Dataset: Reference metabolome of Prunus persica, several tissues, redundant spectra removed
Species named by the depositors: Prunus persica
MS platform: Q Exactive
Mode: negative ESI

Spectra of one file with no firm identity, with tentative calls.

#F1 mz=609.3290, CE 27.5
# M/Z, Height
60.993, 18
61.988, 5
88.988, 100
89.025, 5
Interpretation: Ion formula probably C32H49O11-. (p = 0.53).
Peak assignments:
  89.025: C3H5O3-
  88.988: C2HO4-
  60.993: CHO3-

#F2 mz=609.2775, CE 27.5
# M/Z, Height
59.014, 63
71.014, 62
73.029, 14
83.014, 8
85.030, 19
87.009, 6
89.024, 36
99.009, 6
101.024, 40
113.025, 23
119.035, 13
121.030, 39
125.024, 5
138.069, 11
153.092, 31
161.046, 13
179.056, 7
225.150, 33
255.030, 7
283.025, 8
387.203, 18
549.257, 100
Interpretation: Ion C27H45O15-, likely [M+CH3COO]- of C25H42O13; structure open. (p = 0.78).
Peak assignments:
  549.257: C25H41O13- (loss of C2H4O2)
  387.203: C19H31O8-
  225.150: C13H21O3-
  179.056: C6H11O6-
  161.046: C6H9O5-
  153.092: C9H13O2-
  138.069: C8H10O2-•
  125.024: C6H5O3-
  121.030: C7H5O2-
  119.035: C4H7O4-
  113.025: C5H5O3-
  101.024: C4H5O3-
  99.009: C4H3O3-
  89.024: C3H5O3-
  87.009: C3H3O3-
  85.030: C4H5O2-
  83.014: C4H3O2-
  73.029: C3H5O2-
  71.014: C3H3O2-
  59.014: C2H3O2-

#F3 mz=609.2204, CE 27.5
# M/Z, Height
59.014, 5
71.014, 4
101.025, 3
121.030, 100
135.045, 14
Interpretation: Ion formula probably C29H37O14-. (p = 0.55).
Peak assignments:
  135.045: C8H7O2-
  121.030: C7H5O2-
  71.014: C3H3O2-
  59.014: C2H3O2-

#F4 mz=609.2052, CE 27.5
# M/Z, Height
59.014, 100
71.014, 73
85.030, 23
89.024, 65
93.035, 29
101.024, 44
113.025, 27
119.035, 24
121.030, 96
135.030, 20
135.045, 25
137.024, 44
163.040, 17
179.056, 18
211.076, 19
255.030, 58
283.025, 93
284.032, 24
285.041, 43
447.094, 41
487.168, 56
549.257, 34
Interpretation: Fragments with one fitting formula: 119.035 C4H7O4-, 113.025 C5H5O3-, 101.024 C4H5O3-, 93.035 C6H5O-, 89.024 C3H5O3-, 85.030 C4H5O2-, 71.014 C3H3O2-, 59.014 C2H3O2-. Candidate ion formulas, none certain: C25H37O17- (score 0.24, explains 91%).

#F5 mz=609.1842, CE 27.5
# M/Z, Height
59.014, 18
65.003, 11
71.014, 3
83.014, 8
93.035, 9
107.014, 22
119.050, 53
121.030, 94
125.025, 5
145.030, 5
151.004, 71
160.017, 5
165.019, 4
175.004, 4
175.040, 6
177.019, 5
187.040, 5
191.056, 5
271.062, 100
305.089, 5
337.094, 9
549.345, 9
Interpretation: Ion formula probably C28H33O15-. (p = 0.65).
Peak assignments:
  337.094: C16H17O8-
  305.089: C12H17O9-
  271.062: C15H11O5-
  191.056: C7H11O6-
  187.040: C11H7O3-
  177.019: C9H5O4-
  175.040: C10H7O3-
  145.030: C9H5O2-
  125.025: C6H5O3-
  121.030: C7H5O2-
  119.050: C8H7O-
  93.035: C6H5O-
  83.014: C4H3O2-
  65.003: C4HO-
  59.014: C2H3O2-
Candidates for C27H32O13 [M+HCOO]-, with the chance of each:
  CC1OC(OC2C(C)OC(Oc3cc(O)c4c(c3)OC(c3ccc(O)cc3)CC4=O)C(O)C2O)C(O)C(O)C1O: 15%
  none of these: 85%

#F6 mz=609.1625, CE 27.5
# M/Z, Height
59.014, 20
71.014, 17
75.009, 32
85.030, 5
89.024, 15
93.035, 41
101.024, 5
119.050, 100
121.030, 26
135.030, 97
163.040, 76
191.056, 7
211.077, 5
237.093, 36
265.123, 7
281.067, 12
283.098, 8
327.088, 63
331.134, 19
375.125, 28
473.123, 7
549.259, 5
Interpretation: Fragments with one fitting formula: 101.024 C4H5O3-, 93.035 C6H5O-, 89.024 C3H5O3-, 75.009 C2H3O3-, 71.014 C3H3O2-, 59.014 C2H3O2-. Candidate ion formulas, none certain: C31H29O13- (score 0.29, explains 95%).

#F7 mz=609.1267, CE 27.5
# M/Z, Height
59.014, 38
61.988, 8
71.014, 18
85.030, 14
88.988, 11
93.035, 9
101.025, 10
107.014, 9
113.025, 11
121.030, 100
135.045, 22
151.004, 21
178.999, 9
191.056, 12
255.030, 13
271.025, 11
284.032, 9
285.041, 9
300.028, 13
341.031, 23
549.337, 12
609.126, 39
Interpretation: Ion C30H25O14-, likely [M-H]- of C30H26O14; structure open. (p = 0.86).
Peak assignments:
  609.126: C30H25O14- precursor
  341.031: C17H9O8-
  300.028: C15H8O7-•
  285.041: C15H9O6-
  191.056: C7H11O6-
  135.045: C8H7O2-
  121.030: C7H5O2-
  113.025: C5H5O3-
  101.025: C4H5O3-
  93.035: C6H5O-
  88.988: C2HO4-
  85.030: C4H5O2-
  71.014: C3H3O2-
  59.014: C2H3O2-

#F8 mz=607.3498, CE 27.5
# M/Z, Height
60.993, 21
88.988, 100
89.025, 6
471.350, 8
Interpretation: Candidate ion formulas, none certain: C33H51O10- (score 0.51, explains 79%); C34H47N4O6- (score 0.10, explains 83%). Under C33H51O10-: main product ions: 471.350 C30H47O4-, 89.025 C3H5O3-, 88.988 C2HO4-, 60.993 CHO3-.

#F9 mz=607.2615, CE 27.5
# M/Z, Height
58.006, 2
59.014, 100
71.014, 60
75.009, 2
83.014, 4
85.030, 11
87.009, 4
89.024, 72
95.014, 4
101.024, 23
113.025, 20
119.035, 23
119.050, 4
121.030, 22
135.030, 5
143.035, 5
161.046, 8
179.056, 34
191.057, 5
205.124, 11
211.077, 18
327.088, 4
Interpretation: Ion C27H43O15-, likely [M+CH3COO]- of C25H40O13; structure open. (p = 0.77).
Peak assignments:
  211.077: C14H11O2-
  205.124: C13H17O2-
  191.057: C7H11O6-
  179.056: C6H11O6-
  161.046: C6H9O5-
  143.035: C6H7O4-
  135.030: C4H7O5-
  121.030: C7H5O2-
  119.035: C4H7O4-
  113.025: C5H5O3-
  101.024: C4H5O3-
  89.024: C3H5O3-
  85.030: C4H5O2-
  71.014: C3H3O2-
  59.014: C2H3O2-

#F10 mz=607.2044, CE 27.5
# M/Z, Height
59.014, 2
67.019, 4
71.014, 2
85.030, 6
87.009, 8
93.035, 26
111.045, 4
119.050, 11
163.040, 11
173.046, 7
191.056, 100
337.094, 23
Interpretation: Candidate ion formulas, none certain: C29H35O14- (score 0.51, explains 100%). The first would be C29H36O14 as [M-H]-. Under C29H35O14-: assigned ions: 337.094 C16H17O8-, 191.056 C7H11O6-, 173.046 C7H9O5-, 163.040 C9H7O3-, 119.050 C8H7O-, 111.045 C6H7O2-, 93.035 C6H5O-, 87.009 C3H3O3-, 85.030 C4H5O2-.

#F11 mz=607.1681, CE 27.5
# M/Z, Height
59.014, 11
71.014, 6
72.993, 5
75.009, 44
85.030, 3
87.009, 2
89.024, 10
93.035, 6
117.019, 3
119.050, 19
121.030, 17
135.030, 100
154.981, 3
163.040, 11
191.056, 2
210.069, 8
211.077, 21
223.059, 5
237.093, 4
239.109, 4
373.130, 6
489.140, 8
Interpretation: Candidate ion formulas, none certain: C28H31O15- (score 0.61, explains 94%). The first would be C28H32O15 as [M-H]-. Under C28H31O15-: assigned ions: 489.140 C24H25O11-, 373.130 C20H21O7-, 237.093 C16H13O2-, 211.077 C14H11O2-, 163.040 C9H7O3-, 135.030 C4H7O5-, 121.030 C7H5O2-, 119.050 C8H7O-, 93.035 C6H5O-, 89.024 C3H5O3-, 75.009 C2H3O3-, 72.993 C2HO3-, 71.014 C3H3O2-, 59.014 C2H3O2-.

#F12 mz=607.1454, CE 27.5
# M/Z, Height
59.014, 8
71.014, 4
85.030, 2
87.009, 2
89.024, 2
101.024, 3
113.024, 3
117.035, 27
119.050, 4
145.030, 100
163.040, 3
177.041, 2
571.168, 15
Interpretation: Candidate ion formulas, none certain: C31H27O13- (score 0.81, explains 91%). The first would be C31H28O13 as [M-H]-. Under C31H27O13-: peaks explained: 145.030 C9H5O2-, 117.035 C8H5O-, 59.014 C2H3O2-.

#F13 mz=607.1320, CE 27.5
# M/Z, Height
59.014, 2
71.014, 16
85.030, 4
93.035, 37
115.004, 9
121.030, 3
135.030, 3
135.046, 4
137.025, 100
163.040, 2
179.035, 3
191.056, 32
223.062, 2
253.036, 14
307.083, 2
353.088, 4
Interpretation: Candidate ion formulas, none certain: C27H27O16- (score 0.54, explains 98%). The first would be C27H28O16 as [M-H]-. Under C27H27O16-: main product ions: 253.036 C11H9O7-, 191.056 C7H11O6-, 137.025 C7H5O3-, 135.046 C8H7O2-, 115.004 C4H3O4-, 93.035 C6H5O-, 71.014 C3H3O2-.

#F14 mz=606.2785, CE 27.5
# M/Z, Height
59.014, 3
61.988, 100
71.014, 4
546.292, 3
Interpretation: Candidate ion formulas, none certain: C27H44NO14- (score 0.42, explains 100%).

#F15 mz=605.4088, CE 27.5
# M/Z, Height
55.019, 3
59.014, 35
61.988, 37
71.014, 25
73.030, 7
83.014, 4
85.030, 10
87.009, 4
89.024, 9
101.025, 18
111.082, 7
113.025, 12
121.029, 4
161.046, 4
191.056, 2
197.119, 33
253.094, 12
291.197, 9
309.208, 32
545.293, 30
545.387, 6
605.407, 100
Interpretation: Precursor loses C2H4O2 to 545.387. Fragments with one fitting formula: 161.046 C6H9O5-, 113.025 C5H5O3-, 111.082 C7H11O-, 101.025 C4H5O3-, 89.024 C3H5O3-, 87.009 C3H3O3-, 85.030 C4H5O2-, 83.014 C4H3O2-, 73.030 C3H5O2-, 71.014 C3H3O2-, 59.014 C2H3O2-, 55.019 C3H3O-.

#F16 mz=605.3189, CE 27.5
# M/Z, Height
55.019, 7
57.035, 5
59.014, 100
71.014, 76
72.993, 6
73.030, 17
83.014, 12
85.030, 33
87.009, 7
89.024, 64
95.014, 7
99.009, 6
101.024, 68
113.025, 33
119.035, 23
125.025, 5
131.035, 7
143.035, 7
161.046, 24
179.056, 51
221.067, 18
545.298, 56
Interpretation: Ion C29H49O13-, likely [M+CH3COO]- of C27H46O11; structure open. (p = 0.79).
Peak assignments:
  545.298: C27H45O11- (loss of C2H4O2)
  221.067: C8H13O7-
  179.056: C6H11O6-
  161.046: C6H9O5-
  143.035: C6H7O4-
  131.035: C5H7O4-
  125.025: C6H5O3-
  119.035: C4H7O4-
  113.025: C5H5O3-
  101.024: C4H5O3-
  99.009: C4H3O3-
  95.014: C5H3O2-
  89.024: C3H5O3-
  87.009: C3H3O3-
  85.030: C4H5O2-
  83.014: C4H3O2-
  73.030: C3H5O2-
  72.993: C2HO3-
  71.014: C3H3O2-
  59.014: C2H3O2-
  57.035: C3H5O-
  55.019: C3H3O-

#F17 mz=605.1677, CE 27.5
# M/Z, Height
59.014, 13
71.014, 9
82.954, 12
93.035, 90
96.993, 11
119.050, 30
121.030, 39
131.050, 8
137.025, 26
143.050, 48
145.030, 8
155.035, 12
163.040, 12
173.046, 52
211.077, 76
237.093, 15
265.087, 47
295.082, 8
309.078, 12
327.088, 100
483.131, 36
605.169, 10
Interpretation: Candidate ion formulas, none certain: C20H33N2O19- (score 0.73, explains 97%); C32H29O12- (score 0.24, explains 97%). Under C20H33N2O19-: fragment formulas: 483.131 C13H27N2O17-, 327.088 C18H15O6-, 309.078 C18H13O5-, 295.082 C14H15O7-, 265.087 C17H13O3-, 237.093 C16H13O2-, 211.077 C14H11O2-, 173.046 C7H9O5-, 163.040 C9H7O3-, 155.035 C7H7O4-, 145.030 C9H5O2-, 143.050 C10H7O-, 137.025 C7H5O3-, 131.050 C9H7O-, 121.030 C7H5O2-, 119.050 C8H7O-, 96.993 C4HO3-, 93.035 C6H5O-, 71.014 C3H3O2-, 59.014 C2H3O2-.

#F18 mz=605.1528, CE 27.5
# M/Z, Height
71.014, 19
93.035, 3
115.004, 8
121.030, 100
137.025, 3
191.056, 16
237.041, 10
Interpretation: Fragments with one fitting formula: 115.004 C4H3O4-, 71.014 C3H3O2-. Candidate ion formulas, none certain: C28H29O15- (score 0.39, explains 100%).

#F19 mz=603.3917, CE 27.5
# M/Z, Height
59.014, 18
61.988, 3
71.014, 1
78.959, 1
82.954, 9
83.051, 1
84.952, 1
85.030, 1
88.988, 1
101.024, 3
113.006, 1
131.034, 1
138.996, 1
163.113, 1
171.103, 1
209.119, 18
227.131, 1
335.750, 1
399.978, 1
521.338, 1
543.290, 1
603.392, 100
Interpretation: Fragments with one fitting formula: 171.103 C9H15O3-, 101.024 C4H5O3-, 83.051 C5H7O-, 71.014 C3H3O2-, 59.014 C2H3O2-.

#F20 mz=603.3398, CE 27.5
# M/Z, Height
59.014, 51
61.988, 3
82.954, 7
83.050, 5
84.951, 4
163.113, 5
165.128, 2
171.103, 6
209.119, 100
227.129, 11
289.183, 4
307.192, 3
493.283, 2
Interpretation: Fragments with one fitting formula: 171.103 C9H15O3-, 59.014 C2H3O2-. Candidate ion formulas, none certain: C31H47N4O8- (score 0.11, explains 86%).

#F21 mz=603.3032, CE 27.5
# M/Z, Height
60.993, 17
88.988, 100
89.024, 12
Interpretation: Candidate ion formulas, none certain: C29H47O13- (score 0.52, explains 94%); C30H43N4O9- (score 0.13, explains 94%). Under C29H47O13-: peaks explained: 89.024 C3H5O3-, 88.988 C2HO4-, 60.993 CHO3-.

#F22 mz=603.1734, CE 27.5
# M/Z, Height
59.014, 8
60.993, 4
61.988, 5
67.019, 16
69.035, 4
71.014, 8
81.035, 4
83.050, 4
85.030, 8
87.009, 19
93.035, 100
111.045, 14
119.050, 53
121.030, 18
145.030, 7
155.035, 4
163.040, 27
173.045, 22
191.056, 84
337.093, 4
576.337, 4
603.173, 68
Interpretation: Fragments with one fitting formula: 111.045 C6H7O2-, 93.035 C6H5O-, 87.009 C3H3O3-, 85.030 C4H5O2-, 71.014 C3H3O2-, 67.019 C4H3O-, 59.014 C2H3O2-. Candidate ion formulas, none certain: C29H31O14- (score 0.50, explains 97%).
